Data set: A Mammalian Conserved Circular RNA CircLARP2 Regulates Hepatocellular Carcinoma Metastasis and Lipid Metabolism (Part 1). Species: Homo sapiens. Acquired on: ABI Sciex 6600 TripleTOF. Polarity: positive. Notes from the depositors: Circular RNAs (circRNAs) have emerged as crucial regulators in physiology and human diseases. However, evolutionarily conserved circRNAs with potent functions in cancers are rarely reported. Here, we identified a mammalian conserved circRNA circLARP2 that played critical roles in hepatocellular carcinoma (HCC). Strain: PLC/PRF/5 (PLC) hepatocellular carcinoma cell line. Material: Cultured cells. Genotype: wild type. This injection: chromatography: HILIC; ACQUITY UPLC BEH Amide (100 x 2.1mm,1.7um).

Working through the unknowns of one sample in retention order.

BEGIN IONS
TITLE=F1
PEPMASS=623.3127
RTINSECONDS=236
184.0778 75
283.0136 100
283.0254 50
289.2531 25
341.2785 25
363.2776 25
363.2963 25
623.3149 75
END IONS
Best ion formula, uncertain: C27H53NaO12P+. A better scan would help confirm this.

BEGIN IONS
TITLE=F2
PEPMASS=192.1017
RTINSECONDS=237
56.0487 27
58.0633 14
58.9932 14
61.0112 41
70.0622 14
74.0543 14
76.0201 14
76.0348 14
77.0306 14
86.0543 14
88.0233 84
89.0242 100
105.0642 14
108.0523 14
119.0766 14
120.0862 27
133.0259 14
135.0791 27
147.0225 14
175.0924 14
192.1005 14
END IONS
Low-mass fragments fit 56.0487 C3H6N+. No confident formula. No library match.

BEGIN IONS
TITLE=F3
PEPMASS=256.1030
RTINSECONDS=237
56.0508 15
70.0657 15 C4H8N+ (C5H6N4O4 lost)
83.0502 100 C5H7O+ (C4H7N5O3 lost)
86.0360 15
109.0537 29
112.0485 44
113.0474 21
114.0296 15 C3H4N3O2+ (C6H10N2O2 lost)
128.0490 21
137.0444 30 C5H5N4O+ (C4H9NO3 lost)
138.0266 21
138.0448 21
139.0239 26 C4H3N4O2+ (C5H11NO2 lost)
152.0503 26
152.0607 15
156.0530 55
170.0933 26 C7H12N3O2+ (C2H2N2O2 lost)
180.0508 69 C6H6N5O2+ (C3H8O2 lost)
181.0609 15 C8H9N2O3+ (CH5N3O lost)
188.0996 67
213.0888 26
238.0854 21
END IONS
Best ion formula, uncertain: C9H14N5O4+. Another ion of the same compound would help confirm this.

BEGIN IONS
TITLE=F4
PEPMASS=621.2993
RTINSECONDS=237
155.0085 25
269.2265 25 C20H29+
283.0067 100
283.0327 50
339.3009 25 C25H39+
361.2639 25
379.2957 25
379.3094 25
END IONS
Tentatively the lipid LPI 20:4 (C29H49O12P, [M+H]+). A better scan would help confirm this.

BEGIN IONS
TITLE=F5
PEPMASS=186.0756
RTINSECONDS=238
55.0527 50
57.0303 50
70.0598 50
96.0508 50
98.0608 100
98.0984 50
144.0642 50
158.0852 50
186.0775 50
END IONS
Best ion formula, uncertain: C8H12NO4+. A better scan would help confirm this.

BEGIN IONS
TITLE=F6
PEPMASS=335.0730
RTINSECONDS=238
81.0264 20
98.9842 100 H4O4P+
109.0199 20
172.0579 20
END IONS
Best ion formula, uncertain: C9H20O11P+. The spectrum may be mixed.
Candidates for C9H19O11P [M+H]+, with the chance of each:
O=P(O)(O)OCC(CO)OC1OC(CO)C(O)C(O)C1O: 0.12
other: 0.88

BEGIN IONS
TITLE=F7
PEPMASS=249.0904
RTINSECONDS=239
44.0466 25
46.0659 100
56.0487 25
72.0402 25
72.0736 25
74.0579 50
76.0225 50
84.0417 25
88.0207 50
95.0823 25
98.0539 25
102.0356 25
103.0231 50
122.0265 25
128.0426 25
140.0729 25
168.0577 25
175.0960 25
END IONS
Best ion formula, uncertain: C9H17N2O4S+. A better scan would help confirm this.

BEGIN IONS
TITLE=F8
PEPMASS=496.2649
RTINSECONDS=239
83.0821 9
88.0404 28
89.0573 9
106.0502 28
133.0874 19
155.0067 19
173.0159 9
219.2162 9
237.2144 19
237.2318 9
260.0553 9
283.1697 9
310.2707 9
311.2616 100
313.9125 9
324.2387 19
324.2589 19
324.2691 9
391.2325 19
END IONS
Best ion formula, uncertain: C22H43NO9P+.

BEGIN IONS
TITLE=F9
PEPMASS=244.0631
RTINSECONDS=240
57.0367 5
69.0356 5
69.0484 5
81.0657 5
82.9989 5
83.0514 9
85.0275 65 C4H5O2+ (C4H10NNaO2S lost)
95.0220 9
112.0485 100
114.0386 5
202.0520 5
END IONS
[M+Na]+ of C8H15NO4S; best candidate, uncertain: N-Acetyl-S- (3-hydroxypropyl)-cysteine, CC(=O)NC(CSCCCO)C(=O)O. Class: Carboxylic acids and derivatives. Another ion of the same compound would help confirm this.

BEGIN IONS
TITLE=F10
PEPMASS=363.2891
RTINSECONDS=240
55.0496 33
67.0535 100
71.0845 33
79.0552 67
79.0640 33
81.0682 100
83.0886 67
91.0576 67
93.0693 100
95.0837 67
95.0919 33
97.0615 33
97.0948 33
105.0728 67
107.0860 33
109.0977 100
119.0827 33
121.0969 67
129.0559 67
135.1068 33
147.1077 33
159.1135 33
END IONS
Best ion formula, uncertain: C23H39O3+. Much of the strong signal is not assigned to this ion.

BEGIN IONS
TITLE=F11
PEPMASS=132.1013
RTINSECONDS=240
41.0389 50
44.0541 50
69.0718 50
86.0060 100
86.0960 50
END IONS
C6H14NO2+; most likely C6H13NO2 as [M+H]+. No structure assigned. Much of the strong signal is not assigned to this ion. The spectrum may be mixed.

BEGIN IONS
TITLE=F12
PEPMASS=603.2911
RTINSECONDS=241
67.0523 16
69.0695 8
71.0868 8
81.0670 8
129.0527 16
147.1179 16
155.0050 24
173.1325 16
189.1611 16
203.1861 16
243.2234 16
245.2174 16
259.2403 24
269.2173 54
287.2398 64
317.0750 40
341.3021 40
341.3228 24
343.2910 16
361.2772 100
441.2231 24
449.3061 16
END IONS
Composition C27H49NaO11P+; not identified further. Another ion of the same compound would help confirm this.

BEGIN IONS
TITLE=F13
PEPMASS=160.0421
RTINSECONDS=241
58.9931 80
68.0455 20
80.0466 20
81.0581 40
86.0060 40 C3H4NS+ (C3H6O2 lost)
88.0246 40
99.0150 20
114.0371 100 C5H8NS+ (CH2O2 lost)
END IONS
Best ion formula, uncertain: C6H10NO2S+. A better scan would help confirm this.

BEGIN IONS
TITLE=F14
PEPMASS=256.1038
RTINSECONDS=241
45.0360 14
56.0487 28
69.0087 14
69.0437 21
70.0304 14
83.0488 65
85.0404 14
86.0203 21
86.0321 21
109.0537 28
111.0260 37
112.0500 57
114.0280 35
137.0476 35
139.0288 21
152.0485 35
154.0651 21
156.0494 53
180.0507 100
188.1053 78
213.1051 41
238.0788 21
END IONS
Low-mass fragments fit 85.0404 C3H5N2O+, 69.0437 C3H5N2+, 69.0087 C2HN2O+, 56.0487 C3H6N+. No confident formula. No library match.

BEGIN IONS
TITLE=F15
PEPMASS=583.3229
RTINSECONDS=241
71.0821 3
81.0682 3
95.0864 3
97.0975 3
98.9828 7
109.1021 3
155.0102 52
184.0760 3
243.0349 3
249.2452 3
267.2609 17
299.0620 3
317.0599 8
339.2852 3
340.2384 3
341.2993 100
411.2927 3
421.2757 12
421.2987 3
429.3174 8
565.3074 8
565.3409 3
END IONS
Best ion formula, uncertain: C27H52O11P+.

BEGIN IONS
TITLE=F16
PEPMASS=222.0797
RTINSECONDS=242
43.0175 9 C2H3O+ (C6H13NO3S lost)
55.0548 6 C4H7+ (C4H9NO4S lost)
56.0508 12
59.0493 7 C3H7O+ (C5H9NO3S lost)
61.0090 3
62.9906 14 CH3OS+ (C7H13NO3 lost)
65.0356 4
73.0083 15
73.0312 3
84.0443 37 C4H6NO+ (C4H10O3S lost)
88.0233 3
88.0378 8 C3H6NO2+ (C5H10O2S lost)
89.0401 5
91.0201 100 C3H7OS+ (C5H9NO3 lost)
98.9731 9 H3O4S+ (C8H13N lost)
99.0262 20 C5H7S+ (C3H9NO4 lost)
101.0628 6
117.0353 44 C5H9OS+ (C3H7NO3 lost)
130.0492 7 C5H8NO3+ (*CC(NC(C)=O)C(=O)O)
138.0563 4
163.0423 19 C6H11O3S+ (*C(CSCCCO)C(=O)O)
END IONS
[M+H]+ of C8H15NO4S, probably N-Acetyl-S- (3-hydroxypropyl)-cysteine, CC(=O)NC(CSCCCO)C(=O)O. Class: Carboxylic acids and derivatives.
Candidates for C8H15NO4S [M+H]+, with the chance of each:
N-Acetyl-S- (3-hydroxypropyl)-cysteine, CC(=O)NC(CSCCCO)C(=O)O: 0.73
N-Acetyl-S-(2-hydroxypropyl)-cysteine, CC(=O)NC(CSCC(C)O)C(=O)O: 0.04
other: 0.23

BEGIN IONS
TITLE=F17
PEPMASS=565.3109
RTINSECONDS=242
95.0823 12
155.0067 37
225.0132 12
267.2725 12
340.2825 12
341.3072 100 C21H41O3+
547.2651 12
END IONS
Best ion formula, uncertain: C27H50O10P+. Another ion of the same compound would help confirm this.

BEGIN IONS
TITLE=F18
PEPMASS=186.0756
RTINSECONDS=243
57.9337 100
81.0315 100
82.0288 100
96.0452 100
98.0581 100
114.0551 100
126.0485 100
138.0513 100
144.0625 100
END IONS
Best ion formula, uncertain: C8H12NO4+. Much of the strong signal is not assigned to this ion.

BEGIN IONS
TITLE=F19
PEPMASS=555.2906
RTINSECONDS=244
155.0101 75 C3H8O5P+
239.2250 25
313.2754 100 C19H37O3+
317.0573 25
383.2686 25 C22H40O3P+ (C3H8O8 lost)
393.2279 25 C22H33O6+ (C3H15O5P lost)
END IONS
Best ion formula, uncertain: C25H48O11P+.

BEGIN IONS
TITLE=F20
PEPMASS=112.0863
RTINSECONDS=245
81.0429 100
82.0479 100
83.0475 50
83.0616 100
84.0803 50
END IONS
C5H10N3+; most likely C5H9N3 as [M+H]+. No structure assigned.

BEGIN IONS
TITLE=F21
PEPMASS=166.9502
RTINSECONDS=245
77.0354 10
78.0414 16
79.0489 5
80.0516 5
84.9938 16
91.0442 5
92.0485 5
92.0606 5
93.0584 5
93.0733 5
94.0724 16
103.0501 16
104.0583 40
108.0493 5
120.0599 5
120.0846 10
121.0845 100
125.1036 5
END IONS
Best ion formula, uncertain: C4HNaO4P+. Possibly formed in the source. Much of the strong signal is not assigned to this ion.

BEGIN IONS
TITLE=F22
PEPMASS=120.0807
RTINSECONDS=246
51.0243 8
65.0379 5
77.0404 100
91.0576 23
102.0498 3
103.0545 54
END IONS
Composition C8H10N+; not identified further. A better scan would help confirm this. Much of the strong signal is not assigned to this ion.
